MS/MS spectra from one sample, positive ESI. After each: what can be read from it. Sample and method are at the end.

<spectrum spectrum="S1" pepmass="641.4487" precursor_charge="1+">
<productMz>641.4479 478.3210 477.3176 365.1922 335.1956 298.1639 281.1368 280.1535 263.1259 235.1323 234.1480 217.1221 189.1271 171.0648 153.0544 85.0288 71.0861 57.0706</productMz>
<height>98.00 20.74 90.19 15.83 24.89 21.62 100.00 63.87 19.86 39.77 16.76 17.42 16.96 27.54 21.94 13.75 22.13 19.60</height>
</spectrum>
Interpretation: Fragments with one fitting formula: 85.0288 C4H5O2+, 71.0861 C5H11+, 57.0706 C4H9+. No formula scored well. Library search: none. RT = 3.7 min

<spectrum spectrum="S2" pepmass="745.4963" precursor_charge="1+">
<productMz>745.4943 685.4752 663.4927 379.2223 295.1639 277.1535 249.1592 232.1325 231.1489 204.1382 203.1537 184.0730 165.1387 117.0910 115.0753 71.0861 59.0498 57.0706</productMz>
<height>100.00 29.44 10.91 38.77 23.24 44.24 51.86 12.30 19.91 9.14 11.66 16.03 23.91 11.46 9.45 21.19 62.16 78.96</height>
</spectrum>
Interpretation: Losses from the precursor: C2H4O2 to 685.4752. Fragments with one fitting formula: 165.1387 C10H17N2+, 71.0861 C5H11+, 59.0498 C3H7O+, 57.0706 C4H9+. No formula scored well. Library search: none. RT = 3.7 min

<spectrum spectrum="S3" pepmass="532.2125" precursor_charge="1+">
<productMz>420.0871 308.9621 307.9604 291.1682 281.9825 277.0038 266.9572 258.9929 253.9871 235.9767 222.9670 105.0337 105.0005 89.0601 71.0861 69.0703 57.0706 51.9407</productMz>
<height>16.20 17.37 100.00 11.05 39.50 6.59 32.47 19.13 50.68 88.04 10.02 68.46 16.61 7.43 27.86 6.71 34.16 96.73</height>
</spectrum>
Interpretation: Fragments with one fitting formula: 89.0601 C4H9O2+, 71.0861 C5H11+, 69.0703 C5H9+, 57.0706 C4H9+. No formula scored well. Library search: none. RT = 3.7 min

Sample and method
Acquired on: Q Exactive Plus
Run details: run type: blank; method: C8 column, positive mode, Q Exactive Plus
Title: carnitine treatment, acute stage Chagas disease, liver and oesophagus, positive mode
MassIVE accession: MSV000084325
